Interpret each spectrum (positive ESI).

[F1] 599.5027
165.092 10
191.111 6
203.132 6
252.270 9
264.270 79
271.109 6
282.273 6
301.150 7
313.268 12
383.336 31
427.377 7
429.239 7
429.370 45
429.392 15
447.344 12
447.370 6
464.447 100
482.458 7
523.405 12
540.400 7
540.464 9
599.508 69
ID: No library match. No confident formula. By mass alone: 165.092 C10H13O2+. tR 328 s.

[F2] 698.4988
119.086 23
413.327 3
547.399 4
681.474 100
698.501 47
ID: Tentative composition C42H68NO7+. (p = 0.58). tR 366 s.
Structure candidates for C42H64O7 [M+NH4]+, most likely first: CCCCCCCCCCCCCCCCCC(=O)OCC(O)C1OC(c2ccc(C)c(C)c2)OC2COC(c3ccc(C)c(C)c3)OC21 14% | something else 86%
Peak assignments: 698.501 precursor | 681.474 C42H65O7+ loss of NH3 | 547.399 C33H55O6+ loss of C9H13NO | 119.086 C9H11+

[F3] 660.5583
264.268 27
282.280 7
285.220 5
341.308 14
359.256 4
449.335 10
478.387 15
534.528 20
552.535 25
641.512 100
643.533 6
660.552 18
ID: Ion formula C41H74NO5+; adduct and structure open. Likely class: Glycerolipids. (p = 0.98). tR 466 s.
Peak assignments: 660.552 precursor | 643.533 C41H71O5+ loss of NH3 | 552.535 C35H70NO3+ loss of C6H4O2 | 534.528 C35H68NO2+ loss of C6H6O3 | 478.387 C29H52NO4+ loss of C12H22O | 285.220 C20H29O+ | 282.280 C18H36NO+ | 264.268 C18H34N+

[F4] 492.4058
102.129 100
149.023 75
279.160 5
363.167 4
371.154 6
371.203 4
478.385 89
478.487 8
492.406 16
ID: Tentative composition C30H54NO4+. A better scan would help confirm this. (p = 0.71). tR 492 s.
Peak assignments: 492.406 precursor | 279.160 C16H23O4+ | 149.023 C8H5O3+ | 102.129 C6H16N+

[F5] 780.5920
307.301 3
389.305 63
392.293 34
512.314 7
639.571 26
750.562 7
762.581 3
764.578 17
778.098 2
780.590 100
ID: A weak lead: PE O-40:5, C45H82NO7P, [M+H]+. (p = 0.52). tR 455 s.
Peak assignments: 780.590 precursor | 764.578 C45H81O7P+• | 762.581 C45H81NO6P+ loss of H2O | 750.562 C44H79O7P+• | 639.571 C43H75O3+ loss of C2H8NO4P | 512.314 C27H47NO6P+ | 389.305 C25H41O3+ | 307.301 C21H39O+

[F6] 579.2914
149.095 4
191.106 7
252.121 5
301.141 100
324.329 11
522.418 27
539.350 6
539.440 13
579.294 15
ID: Ion formula C32H44NaO8+; adduct and structure open. A better scan would help confirm this. (p = 0.96). tR 305 s.
Peak assignments: 579.294 precursor | 301.141 C16H22NaO4+ | 191.106 C12H15O2+

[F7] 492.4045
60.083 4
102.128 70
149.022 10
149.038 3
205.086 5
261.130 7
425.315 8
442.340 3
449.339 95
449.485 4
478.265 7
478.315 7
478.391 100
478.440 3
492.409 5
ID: Tentative composition C30H54NO4+. A better scan would help confirm this. (p = 0.90). tR 466 s.
Peak assignments: 492.409 precursor | 478.391 C29H52NO4+ loss of CH2 | 205.086 C12H13O3+ | 102.128 C6H16N+

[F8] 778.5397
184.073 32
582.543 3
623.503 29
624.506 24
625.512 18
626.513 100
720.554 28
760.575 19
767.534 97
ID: C44H77NO8P+; most likely C44H76NO8P as [M+H]+. No structure assigned. tR 374 s.

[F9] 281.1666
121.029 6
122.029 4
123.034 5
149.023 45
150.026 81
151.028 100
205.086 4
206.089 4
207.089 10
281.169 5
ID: Tentative composition C16H23O4+. What was isolated is the M+2 isotope of that ion. tR 455 s.

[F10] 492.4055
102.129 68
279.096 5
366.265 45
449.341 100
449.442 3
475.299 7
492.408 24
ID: Tentative composition C30H54NO4+. (p = 0.66). tR 510 s.
Peak assignments: 492.408 precursor | 366.265 C21H36NO4+ loss of C9H18 | 102.129 C6H16N+

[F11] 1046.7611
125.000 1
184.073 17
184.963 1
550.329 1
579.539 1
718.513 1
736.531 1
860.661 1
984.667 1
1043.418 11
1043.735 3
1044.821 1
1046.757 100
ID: C64H105NO8P+; most likely C64H104NO8P as [M+H]+. No structure assigned. (p = 0.77). tR 495 s.
Peak assignments: 1046.757 precursor | 184.073 C5H15NO4P+ | 125.000 C2H6O4P+

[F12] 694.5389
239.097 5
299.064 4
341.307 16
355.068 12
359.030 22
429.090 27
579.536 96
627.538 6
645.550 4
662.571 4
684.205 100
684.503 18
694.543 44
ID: Ion formula C37H77NO8P+; adduct and structure open. tR 482 s.

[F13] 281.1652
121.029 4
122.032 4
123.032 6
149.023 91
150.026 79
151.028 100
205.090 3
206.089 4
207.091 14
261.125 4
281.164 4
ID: Tentative composition C16H23O4+. What was isolated is the M+2 isotope of that ion. tR 484 s.

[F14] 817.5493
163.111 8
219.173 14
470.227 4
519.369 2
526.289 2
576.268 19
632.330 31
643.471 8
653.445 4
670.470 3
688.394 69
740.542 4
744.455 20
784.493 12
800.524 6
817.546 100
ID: Tentative composition C48H73N4O7+. A better scan would help confirm this. (p = 0.71). tR 306 s.
Peak assignments: 817.546 precursor | 800.524 C48H70N3O7+ loss of NH3 | 744.455 C44H62N3O7+ loss of C4H11N | 740.542 C47H70N3O4+ loss of CH3NO3 | 688.394 C40H54N3O7+ loss of C8H19N | 632.330 C36H46N3O7+ loss of C12H27N | 576.268 C32H38N3O7+ | 470.227 C25H32N3O6+ | 163.111 C9H13N3+•

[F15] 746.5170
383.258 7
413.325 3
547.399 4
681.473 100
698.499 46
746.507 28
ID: Tentative composition C43H73NO7P+. A better scan would help confirm this. tR 367 s.

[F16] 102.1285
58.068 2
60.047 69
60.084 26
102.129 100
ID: Tentative composition C6H16N+. tR 452 s.

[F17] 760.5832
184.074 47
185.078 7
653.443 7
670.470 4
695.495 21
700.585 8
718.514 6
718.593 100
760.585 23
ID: Probably PC 34:1, C42H82NO8P, as [M+H]+. (p = 0.82). tR 341 s.
Peak assignments: 760.585 precursor | 184.074 C5H15NO4P+

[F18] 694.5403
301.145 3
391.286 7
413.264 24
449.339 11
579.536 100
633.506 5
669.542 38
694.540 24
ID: Tentative composition C37H77NO8P+. A better scan would help confirm this. tR 494 s.

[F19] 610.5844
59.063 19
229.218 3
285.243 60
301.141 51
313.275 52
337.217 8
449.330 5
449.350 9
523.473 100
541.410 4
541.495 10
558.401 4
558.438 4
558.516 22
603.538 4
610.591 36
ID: Reads as inorganic or metal-containing ion. A better scan would help confirm this. (p = 0.72). tR 438 s.

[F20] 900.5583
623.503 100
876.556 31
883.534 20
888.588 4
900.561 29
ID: Tentative composition C47H83NO13P+. (p = 0.78). tR 308 s.
Peak assignments: 900.561 precursor | 883.534 C47H80O13P+ loss of NH3

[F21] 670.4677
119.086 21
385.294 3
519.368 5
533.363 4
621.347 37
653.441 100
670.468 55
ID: C40H64NO7+; most likely C40H60O7 as [M+NH4]+. No structure assigned. A better scan would help confirm this. (p = 0.74). tR 321 s.
Structure candidates for C40H60O7 [M+NH4]+, most likely first: CCCCCCCCCCCCCCCCCC(=O)OCC(O)C1OC(c2ccc(C)cc2)OC2COC(c3ccc(C)cc3)OC21 30% | something else 70%
Peak assignments: 670.468 precursor | 653.441 C40H61O7+ loss of NH3 | 519.368 C31H51O6+ loss of C9H13NO | 119.086 C9H11+

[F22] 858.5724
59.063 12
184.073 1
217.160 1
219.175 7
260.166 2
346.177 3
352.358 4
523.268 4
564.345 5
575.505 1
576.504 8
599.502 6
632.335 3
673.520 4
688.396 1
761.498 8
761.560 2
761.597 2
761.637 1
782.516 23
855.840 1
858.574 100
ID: Tentative composition C50H76N5O7+. Another ion of the same compound would help confirm this. (p = 0.69). tR 319 s.
Peak assignments: 858.574 precursor | 782.516 C48H68N3O6+ loss of C2H8N2O | 761.560 C46H73N4O5+ loss of C4H3NO2 | 688.396 C40H54N3O7+ loss of C10H22N2 | 632.335 C36H46N3O7+ | 523.268 C31H39O7+ | 352.358 C23H46NO+ | 346.177 C18H24N3O4+ | 260.166 C16H22NO2+ | 219.175 C15H23O+ | 217.160 C15H21O+

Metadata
This injection: run type: pooled QC
Project: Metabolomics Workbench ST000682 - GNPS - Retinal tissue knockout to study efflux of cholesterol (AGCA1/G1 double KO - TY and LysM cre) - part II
